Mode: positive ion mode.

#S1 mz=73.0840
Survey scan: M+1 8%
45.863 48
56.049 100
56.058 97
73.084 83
The ion is C4H10N+. The selected precursor is its M+1 isotope peak. tR 7.0 min. CE 50.

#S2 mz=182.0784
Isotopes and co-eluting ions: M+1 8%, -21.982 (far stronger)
47.039 5
58.065 6 C3H8N+
110.058 12 C4H9NNaO+ loss of C3H4O2
182.079 100 C7H13NNaO3+ precursor
Ion C7H13NNaO3+, likely [M+Na]+ of C7H13NO3; structure open. tR 6.9 min. CE 50.

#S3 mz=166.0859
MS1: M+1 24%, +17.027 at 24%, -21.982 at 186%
97.873 15
110.727 18
120.081 100 C8H10N+ loss of CH2O2
124.182 15
148.608 16
Ion C9H12NO2+, likely [M+H]+ of C9H11NO2; structure open. This scan alone may not settle the call. tR 7.0 min. CE 50.
Candidates for C9H11NO2 [M+H]+, with the chance of each: Phenylalanine, NC(Cc1ccccc1)C(=O)O 0.13 | none of these 0.87

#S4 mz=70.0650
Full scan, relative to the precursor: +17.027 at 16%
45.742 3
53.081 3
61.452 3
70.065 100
The ion is C4H8N+. Possibly formed in the source. tR 7.0 min. CE 50.

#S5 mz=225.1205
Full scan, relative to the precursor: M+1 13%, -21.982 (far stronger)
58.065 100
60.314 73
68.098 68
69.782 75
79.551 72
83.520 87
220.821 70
The ion is C9H18N2NaO3+. Another ion of the same compound would help confirm this. Much of the strong signal is not assigned to this ion. tR 7.0 min. CE 50.

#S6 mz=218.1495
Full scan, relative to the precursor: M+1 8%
62.151 20
78.216 19
109.913 16
140.106 17 C8H14NO+ loss of CH6N2O2
143.803 21
160.097 100 C7H14NO3+ loss of C2H6N2
196.450 18
Best ion formula, uncertain: C9H20N3O3+. tR 6.9 min. CE 50.

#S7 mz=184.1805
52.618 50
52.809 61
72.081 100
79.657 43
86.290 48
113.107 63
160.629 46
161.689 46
The ion is C10H22N3+. The spectrum may be mixed. tR 7.0 min. CE 50.

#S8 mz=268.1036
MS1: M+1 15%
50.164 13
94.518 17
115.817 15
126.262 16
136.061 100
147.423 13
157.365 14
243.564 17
The ion is C10H14N5O4+. This scan alone may not settle the call. Much of the strong signal is not assigned to this ion. tR 6.9 min. CE 50.

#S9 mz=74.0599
46.065 100 C2H8N+ loss of CO
56.049 4 C3H6N+ loss of H2O
74.060 7 C3H8NO+ precursor
Tentatively Dimethylformamide, CN(C)C=O (C3H7NO, [M+H]+). The spectrum may be mixed. tR 7.0 min. CE 50.
Candidates for C3H7NO [M+H]+, with the chance of each: Dimethylformamide, CN(C)C=O 0.53 | N-Methylacetamide, CNC(C)=O 0.13 | Aminoacetone, CC(=O)CN 0.04 | Propanamide, CCC(N)=O 0.03 | none of these 0.27

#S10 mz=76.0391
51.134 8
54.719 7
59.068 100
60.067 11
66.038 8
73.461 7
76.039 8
Best ion formula, uncertain: C2H6NO2+. Much of the strong signal is not assigned to this ion. The spectrum may be mixed. tR 7.0 min. CE 50.

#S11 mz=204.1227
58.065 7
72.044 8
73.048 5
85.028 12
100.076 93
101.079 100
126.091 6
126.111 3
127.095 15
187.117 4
The ion is C9H18NO4+. The spectrum may be mixed. tR 7.0 min. CE 50.

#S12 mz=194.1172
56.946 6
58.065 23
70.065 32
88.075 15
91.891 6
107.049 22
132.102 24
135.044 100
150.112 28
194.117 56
Losses from the precursor: C3H9N to 135.044. Fragments with one fitting formula: 132.102 C6H14NO2+, 107.049 C7H7O+, 88.075 C4H10NO+, 70.065 C4H8N+, 58.065 C3H8N+. The spectrum may be mixed. tR 7.0 min. CE 50.

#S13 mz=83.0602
42.034 100 C2H4N+ loss of C2H3N
83.060 28 C4H7N2+ precursor
The ion is C4H7N2+. This scan alone may not settle the call. tR 7.0 min. CE 50.

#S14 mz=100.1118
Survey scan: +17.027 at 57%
55.054 41 C4H7+ loss of C2H7N
72.081 13 C4H10N+ loss of C2H4
76.042 7
83.086 21 C6H11+ loss of NH3
100.112 100 C6H14N+ precursor
Ion C6H14N+, likely [M+H]+ of C6H13N; structure open. Likely class: Organonitrogen compounds. tR 7.0 min. CE 50.
Candidates for C6H13N [M+H]+, with the chance of each: Cyclohexylamine, NC1CCCCC1 0.12 | 2,2,3,3-tetramethylaziridine, CC1(C)NC1(C)C 0.04 | none of these 0.84

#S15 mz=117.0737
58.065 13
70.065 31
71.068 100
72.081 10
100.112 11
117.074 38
The ion is C5H10NO2+. The selected precursor is its M+1 isotope peak. tR 7.0 min. CE 50.

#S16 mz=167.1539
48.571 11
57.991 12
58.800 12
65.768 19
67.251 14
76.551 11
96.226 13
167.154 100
The ion is C10H19N2+. Another ion of the same compound would help confirm this. The spectrum may be mixed. tR 6.9 min. CE 50.

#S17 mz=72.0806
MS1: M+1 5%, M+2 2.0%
44.049 3
55.054 83 C4H7+ loss of NH3
57.057 8
72.081 100 C4H10N+ precursor
The ion is C4H10N+. tR 7.0 min. CE 50.

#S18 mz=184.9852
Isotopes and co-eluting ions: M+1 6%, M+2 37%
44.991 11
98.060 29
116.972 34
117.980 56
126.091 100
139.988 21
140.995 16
Reads as inorganic or metal-containing ion. This scan alone may not settle the call. tR 7.0 min. CE 50.

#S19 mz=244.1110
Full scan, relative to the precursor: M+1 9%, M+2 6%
60.081 28 C3H10N+ protonated trimethylamine
68.050 6 C4H6N+
126.024 52 C5H6N2S+•
141.048 100 C6H9N2S+
142.845 6
200.122 9 C9H18N3S+ loss of CO2
[M+H]+ of C10H17N3O2S, probably S-methyl-ergothioneine, CSc1ncc(CC(C(=O)[O-])[N+](C)(C)C)[nH]1. Likely class: Carboxylic acids and derivatives. tR 7.0 min. CE 50.
Candidates for C10H17N3O2S [M+H]+, with the chance of each: S-methyl-ergothioneine, CSc1ncc(CC(C(=O)[O-])[N+](C)(C)C)[nH]1 0.81 | none of these 0.19

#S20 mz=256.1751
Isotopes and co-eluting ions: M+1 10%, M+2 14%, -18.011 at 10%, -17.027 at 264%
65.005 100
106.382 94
Best ion formula, uncertain: C10H26NO6+. Another ion of the same compound would help confirm this. Much of the strong signal is not assigned to this ion. tR 7.0 min. CE 50.

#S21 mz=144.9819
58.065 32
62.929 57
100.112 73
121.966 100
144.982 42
Reads as inorganic or metal-containing ion. This scan alone may not settle the call. The spectrum may be mixed. tR 7.0 min. CE 50.

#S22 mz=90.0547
44.049 100 C2H6N+ loss of CH2O2
72.081 65
82.891 14
90.056 17 C3H8NO2+ precursor
Ion C3H8NO2+, likely [M+H]+ of C3H7NO2; structure open. tR 6.9 min. CE 50.
Candidates for C3H7NO2 [M+H]+, with the chance of each: Sarcosine, CNCC(=O)O 0.14 | none of these 0.86

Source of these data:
Acquired on: Thermo Orbitrap Exploris 240
Run type: pooled QC
This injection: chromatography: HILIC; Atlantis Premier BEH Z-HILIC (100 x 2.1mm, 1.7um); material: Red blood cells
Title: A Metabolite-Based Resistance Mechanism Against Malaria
